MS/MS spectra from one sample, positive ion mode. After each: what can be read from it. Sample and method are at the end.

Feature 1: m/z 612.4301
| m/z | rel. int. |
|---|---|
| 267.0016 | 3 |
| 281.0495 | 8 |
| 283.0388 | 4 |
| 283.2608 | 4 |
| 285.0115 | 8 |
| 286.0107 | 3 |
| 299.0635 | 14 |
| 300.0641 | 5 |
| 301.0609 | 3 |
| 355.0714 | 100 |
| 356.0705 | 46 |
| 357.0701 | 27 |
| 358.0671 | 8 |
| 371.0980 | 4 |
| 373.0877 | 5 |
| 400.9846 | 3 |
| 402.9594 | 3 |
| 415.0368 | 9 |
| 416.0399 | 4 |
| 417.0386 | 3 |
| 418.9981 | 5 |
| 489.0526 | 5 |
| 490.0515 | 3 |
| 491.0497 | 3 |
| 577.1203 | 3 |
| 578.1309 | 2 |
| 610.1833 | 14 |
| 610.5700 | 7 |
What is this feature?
Likely siloxane background ion. Retention 1843 s.

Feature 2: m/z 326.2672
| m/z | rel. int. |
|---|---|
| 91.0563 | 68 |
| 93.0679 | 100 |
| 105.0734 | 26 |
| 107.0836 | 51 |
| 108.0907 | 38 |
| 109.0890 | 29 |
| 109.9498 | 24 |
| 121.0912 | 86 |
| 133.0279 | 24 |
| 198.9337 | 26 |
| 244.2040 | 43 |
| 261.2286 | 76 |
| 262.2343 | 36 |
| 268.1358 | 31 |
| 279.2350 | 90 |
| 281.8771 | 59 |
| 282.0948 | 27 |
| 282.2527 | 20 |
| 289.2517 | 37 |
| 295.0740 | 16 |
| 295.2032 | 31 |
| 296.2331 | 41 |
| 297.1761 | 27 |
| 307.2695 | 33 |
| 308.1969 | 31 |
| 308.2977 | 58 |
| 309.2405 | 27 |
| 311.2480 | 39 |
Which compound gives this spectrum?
Neutral losses: NH3 to 309.2405. No formula scored well. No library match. Retention 1795 s.

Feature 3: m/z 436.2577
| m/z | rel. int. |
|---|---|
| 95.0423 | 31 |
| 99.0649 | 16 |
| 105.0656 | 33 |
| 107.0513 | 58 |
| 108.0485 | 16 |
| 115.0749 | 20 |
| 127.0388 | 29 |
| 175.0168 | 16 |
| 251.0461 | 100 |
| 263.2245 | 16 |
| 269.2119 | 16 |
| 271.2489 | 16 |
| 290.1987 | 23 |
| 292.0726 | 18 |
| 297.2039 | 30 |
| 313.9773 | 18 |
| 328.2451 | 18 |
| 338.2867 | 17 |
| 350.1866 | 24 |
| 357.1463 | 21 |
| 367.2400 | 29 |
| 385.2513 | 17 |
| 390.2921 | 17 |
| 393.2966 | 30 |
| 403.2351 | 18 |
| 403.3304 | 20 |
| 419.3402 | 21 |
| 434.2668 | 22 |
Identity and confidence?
Neutral losses: C6H10O4 to 290.1987. By mass alone: 105.0656 C3H9N2O2+. No formula scored well. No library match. Retention 1780 s.

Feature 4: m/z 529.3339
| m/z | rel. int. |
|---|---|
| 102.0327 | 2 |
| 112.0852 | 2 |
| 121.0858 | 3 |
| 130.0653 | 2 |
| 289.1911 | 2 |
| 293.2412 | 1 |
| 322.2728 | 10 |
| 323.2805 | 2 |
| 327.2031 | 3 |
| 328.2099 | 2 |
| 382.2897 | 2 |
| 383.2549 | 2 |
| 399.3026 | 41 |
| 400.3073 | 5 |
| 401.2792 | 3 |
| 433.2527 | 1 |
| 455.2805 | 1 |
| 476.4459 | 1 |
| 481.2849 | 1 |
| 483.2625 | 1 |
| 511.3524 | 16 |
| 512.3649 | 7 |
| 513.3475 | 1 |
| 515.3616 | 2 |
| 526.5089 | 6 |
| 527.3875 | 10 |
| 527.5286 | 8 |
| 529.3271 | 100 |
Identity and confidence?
By mass alone: 130.0653 C9H8N+, 121.0858 C5H13O3+. No formula scored well. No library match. Retention 1774 s.

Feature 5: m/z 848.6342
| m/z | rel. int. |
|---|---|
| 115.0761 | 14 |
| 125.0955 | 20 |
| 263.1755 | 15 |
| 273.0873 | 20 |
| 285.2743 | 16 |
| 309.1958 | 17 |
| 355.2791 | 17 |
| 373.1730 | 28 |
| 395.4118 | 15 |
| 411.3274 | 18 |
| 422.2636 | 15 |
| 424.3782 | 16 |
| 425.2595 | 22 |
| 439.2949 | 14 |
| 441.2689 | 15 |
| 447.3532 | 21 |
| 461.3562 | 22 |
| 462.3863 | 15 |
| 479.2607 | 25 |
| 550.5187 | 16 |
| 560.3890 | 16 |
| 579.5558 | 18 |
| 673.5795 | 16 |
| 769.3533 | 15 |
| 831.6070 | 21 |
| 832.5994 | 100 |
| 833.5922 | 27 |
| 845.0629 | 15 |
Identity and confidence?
Neutral losses: NH3 to 831.6070. By mass alone: 115.0761 C6H11O2+. No formula scored well. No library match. Retention 1785 s.

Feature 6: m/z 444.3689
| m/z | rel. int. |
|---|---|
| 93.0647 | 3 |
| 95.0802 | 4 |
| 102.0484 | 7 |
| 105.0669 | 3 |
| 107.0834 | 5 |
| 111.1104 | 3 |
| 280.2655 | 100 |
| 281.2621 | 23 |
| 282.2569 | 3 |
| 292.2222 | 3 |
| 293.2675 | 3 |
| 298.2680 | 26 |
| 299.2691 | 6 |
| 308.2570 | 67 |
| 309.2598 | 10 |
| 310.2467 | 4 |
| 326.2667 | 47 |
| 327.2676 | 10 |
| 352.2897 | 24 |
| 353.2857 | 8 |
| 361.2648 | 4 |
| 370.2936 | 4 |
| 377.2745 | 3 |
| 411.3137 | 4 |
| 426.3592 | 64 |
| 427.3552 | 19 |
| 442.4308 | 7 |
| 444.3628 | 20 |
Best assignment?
Ion formula probably C25H50NO5+. Retention 1842 s.
Peaks: 280.2655 C18H34NO+ loss of C7H16O4; 298.2680 C22H34+•; 370.2936 C21H40NO4+ loss of C4H10O; 426.3592 C25H48NO4+ loss of H2O

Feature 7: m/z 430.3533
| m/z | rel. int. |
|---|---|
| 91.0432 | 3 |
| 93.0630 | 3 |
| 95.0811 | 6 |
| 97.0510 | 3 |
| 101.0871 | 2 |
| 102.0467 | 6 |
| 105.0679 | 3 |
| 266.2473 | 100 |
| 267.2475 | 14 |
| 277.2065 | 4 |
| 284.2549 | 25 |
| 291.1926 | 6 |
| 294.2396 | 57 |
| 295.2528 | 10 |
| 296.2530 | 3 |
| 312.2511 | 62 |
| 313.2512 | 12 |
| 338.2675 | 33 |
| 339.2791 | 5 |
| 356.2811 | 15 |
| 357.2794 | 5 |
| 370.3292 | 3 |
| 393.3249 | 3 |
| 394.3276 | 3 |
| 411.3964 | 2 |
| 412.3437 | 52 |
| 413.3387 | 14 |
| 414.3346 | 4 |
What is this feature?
Ion formula probably C24H48NO5+. Retention 1771 s.

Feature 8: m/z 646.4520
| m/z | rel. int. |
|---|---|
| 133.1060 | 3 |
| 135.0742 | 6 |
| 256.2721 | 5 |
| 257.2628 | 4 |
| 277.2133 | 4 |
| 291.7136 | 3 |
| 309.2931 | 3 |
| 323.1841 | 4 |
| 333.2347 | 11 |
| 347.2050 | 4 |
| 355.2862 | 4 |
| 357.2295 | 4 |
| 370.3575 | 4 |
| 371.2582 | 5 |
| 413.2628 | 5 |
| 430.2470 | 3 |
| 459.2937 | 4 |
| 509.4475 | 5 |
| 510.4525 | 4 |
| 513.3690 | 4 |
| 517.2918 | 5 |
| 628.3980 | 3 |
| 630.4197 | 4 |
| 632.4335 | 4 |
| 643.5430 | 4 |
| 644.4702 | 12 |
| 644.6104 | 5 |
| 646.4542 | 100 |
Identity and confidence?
No formula scored well. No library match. Retention 1761 s.

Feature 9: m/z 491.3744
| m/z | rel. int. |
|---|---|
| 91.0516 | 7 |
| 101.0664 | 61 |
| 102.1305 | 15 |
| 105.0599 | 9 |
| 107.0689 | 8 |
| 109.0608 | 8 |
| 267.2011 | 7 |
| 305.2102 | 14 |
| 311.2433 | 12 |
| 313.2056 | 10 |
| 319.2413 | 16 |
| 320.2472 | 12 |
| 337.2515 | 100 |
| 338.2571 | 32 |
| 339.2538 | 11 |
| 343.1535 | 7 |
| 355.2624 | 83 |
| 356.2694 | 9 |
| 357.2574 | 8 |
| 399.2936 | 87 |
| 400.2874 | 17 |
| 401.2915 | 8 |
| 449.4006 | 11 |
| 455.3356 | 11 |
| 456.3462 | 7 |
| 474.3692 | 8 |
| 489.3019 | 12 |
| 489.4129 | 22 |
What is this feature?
Ion formula probably C30H51O5+. Another ion of the same compound would help confirm this. Much of the strong signal is not assigned to this ion. Retention 1774 s.

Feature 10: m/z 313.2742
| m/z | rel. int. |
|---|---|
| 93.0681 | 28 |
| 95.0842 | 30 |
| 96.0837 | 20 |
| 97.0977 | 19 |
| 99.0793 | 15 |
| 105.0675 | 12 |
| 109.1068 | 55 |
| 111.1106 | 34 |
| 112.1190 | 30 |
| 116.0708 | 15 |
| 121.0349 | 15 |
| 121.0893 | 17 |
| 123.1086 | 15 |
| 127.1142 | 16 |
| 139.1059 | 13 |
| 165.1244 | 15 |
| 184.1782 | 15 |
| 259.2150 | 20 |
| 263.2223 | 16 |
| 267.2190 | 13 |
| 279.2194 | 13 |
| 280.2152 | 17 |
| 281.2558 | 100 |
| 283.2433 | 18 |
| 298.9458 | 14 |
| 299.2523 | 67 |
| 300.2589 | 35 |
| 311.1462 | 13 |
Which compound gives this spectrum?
Ion formula probably C19H37O3+. Much of the strong signal is not assigned to this ion. Retention 1806 s.

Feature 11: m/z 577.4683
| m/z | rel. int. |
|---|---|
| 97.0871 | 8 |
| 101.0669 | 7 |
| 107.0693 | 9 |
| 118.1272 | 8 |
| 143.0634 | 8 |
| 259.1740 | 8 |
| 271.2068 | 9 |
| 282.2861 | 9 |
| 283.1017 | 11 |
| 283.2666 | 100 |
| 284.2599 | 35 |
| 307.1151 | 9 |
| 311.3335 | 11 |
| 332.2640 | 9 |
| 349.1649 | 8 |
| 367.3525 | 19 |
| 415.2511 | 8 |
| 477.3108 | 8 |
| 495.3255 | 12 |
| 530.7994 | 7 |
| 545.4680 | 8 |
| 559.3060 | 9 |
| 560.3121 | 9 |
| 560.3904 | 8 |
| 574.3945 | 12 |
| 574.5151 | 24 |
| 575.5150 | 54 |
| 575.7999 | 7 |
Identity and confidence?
Ion formula probably C32H65O8+. Much of the strong signal is not assigned to this ion. Retention 1911 s.

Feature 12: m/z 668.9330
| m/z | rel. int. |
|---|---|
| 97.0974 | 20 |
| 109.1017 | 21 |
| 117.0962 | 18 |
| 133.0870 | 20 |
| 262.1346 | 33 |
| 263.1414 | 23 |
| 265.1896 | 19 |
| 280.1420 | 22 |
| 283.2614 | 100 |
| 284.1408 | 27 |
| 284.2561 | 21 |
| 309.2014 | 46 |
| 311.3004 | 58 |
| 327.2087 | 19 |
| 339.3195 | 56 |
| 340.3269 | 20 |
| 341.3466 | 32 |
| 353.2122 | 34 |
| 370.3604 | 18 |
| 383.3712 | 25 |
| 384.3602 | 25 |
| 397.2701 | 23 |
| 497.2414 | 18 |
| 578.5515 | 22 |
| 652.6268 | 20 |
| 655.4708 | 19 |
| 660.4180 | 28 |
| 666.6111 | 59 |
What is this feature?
By mass alone: 133.0870 C6H13O3+, 109.1017 C8H13+. No formula scored well. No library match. Retention 1923 s.

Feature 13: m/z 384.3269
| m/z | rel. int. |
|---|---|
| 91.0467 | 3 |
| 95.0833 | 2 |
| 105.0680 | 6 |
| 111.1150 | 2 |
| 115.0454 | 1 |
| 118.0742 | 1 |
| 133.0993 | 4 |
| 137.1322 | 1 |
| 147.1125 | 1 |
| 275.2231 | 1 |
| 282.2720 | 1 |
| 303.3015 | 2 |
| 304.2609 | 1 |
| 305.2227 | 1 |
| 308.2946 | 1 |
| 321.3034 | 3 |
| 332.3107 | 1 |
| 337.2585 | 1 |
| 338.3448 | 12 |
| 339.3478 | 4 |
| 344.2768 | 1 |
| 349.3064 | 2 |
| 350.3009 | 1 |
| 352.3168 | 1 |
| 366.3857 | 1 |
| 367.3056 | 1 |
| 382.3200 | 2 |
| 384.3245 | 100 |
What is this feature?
By mass alone: 147.1125 C6H15N2O2+, 137.1322 C10H17+. No formula scored well. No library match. Retention 1844 s.

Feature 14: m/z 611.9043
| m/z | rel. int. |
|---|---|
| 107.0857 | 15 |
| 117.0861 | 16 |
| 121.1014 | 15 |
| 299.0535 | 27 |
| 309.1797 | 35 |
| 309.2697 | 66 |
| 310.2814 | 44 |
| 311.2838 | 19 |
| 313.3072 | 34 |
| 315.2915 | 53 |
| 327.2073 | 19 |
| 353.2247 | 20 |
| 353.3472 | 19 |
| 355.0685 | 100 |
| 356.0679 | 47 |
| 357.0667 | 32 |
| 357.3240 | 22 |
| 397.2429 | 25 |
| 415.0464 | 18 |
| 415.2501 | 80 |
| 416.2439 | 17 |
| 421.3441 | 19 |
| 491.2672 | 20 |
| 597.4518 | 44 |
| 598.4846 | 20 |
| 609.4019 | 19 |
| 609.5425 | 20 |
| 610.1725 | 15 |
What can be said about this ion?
By mass alone: 121.1014 C9H13+, 107.0857 C8H11+. No formula scored well. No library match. Retention 1920 s.

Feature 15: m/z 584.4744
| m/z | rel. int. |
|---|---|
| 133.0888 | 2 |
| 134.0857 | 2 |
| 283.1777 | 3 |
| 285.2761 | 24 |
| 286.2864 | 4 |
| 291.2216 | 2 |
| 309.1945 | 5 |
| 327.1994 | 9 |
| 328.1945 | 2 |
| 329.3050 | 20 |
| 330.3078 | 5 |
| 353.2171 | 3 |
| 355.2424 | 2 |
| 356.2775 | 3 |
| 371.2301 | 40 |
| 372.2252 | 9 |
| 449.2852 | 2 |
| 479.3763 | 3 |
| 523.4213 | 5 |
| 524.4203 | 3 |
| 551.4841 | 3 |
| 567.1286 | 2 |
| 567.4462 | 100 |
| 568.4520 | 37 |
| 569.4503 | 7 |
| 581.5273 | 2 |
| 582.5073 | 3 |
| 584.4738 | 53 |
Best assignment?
[M+NH4]+ of C30H62O9; a weak lead is CCCCCCCCCCCCCCOCCOCCOCCOCCOCCOCCOCCOCCO or something close to it. Class: Organooxygen compounds. Retention 1822 s.
Chance of each structure for C30H62O9 [M+NH4]+: CCCCCCCCCCCCCCOCCOCCOCCOCCOCCOCCOCCOCCO (54%); not listed (46%)
Peaks: 371.2301 C16H35O9+; 372.2252 C15H34NO9+; 523.4213 C28H59O8+ loss of C2H7NO; 567.4462 C30H63O9+ loss of NH3; 584.4738 C30H66NO9+ (precursor)

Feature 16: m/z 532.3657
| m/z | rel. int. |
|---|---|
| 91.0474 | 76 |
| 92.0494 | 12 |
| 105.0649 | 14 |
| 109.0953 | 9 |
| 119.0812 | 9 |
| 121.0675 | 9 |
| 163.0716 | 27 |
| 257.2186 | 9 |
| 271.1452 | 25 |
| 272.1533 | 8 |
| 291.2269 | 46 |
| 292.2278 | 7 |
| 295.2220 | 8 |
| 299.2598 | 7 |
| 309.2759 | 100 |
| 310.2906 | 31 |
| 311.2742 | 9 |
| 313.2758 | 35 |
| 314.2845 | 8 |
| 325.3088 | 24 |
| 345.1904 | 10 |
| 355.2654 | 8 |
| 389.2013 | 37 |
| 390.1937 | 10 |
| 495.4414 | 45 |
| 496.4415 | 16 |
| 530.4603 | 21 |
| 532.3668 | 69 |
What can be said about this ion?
By mass alone: 119.0812 C4H11N2O2+, 105.0649 C3H9N2O2+. No formula scored well. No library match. Retention 1843 s.

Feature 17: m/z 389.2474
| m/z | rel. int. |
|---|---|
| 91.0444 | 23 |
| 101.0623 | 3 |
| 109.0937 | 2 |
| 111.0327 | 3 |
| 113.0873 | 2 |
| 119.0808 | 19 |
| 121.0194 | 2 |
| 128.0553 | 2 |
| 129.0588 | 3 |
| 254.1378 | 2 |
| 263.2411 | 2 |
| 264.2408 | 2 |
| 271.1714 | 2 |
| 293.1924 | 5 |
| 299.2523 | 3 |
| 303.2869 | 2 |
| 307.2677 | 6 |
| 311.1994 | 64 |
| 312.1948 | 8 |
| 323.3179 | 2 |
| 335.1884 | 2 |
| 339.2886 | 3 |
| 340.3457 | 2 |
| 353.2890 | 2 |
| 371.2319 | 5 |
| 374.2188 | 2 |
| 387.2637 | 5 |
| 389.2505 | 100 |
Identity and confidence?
Neutral losses: C6H6 to 311.1994. By mass alone: 119.0808 C4H11N2O2+. No formula scored well. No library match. Retention 1859 s.

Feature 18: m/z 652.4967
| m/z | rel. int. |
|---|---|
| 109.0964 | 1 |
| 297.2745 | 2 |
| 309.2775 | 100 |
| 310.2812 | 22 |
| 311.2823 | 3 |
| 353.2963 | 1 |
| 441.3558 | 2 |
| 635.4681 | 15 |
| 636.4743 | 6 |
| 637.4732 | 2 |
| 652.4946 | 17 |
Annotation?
[M+NH4]+ of C34H66O10; a weak lead is CCCCCCCCC=CCCCCCCCC(=O)OCCOCCOCCOCCOCCOCCOCCOCCO or something close to it. Class: Fatty Acyls. Retention 1888 s.
Chance of each structure for C34H66O10 [M+NH4]+: CCCCCCCCC=CCCCCCCCC(=O)OCCOCCOCCOCCOCCOCCOCCOCCO (61%); not listed (39%)
Peaks: 309.2775 C20H37O2+; 652.4946 C34H70NO10+ (precursor)

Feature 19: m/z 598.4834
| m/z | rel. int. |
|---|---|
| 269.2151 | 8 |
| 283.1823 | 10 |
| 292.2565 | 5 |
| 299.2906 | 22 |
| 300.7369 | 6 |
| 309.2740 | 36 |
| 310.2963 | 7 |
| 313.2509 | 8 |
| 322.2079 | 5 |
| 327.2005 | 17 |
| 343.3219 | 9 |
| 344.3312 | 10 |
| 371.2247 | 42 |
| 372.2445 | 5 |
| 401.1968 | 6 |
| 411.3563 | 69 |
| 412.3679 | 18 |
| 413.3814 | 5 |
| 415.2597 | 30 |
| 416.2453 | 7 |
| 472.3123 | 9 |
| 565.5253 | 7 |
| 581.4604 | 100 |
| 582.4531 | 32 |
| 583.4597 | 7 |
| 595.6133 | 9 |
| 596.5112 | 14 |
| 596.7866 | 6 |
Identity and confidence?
Ion formula probably C38H64NO4+. Retention 1907 s.

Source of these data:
Listed for the study as a whole: Salinispora, Pseudomonas stutzeri, Pseudomonas plecoglossicida, Bacillus velezensis
Mass spectrometer: micrOTOF-Q II
Preparation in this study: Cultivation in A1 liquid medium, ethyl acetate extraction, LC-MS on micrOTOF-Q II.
Extract: ethyl acetate
Medium: A1 liquid medium
Material: culture extract
Dataset: Dataset Creation from GNPS Molcular Networking - LOTE03
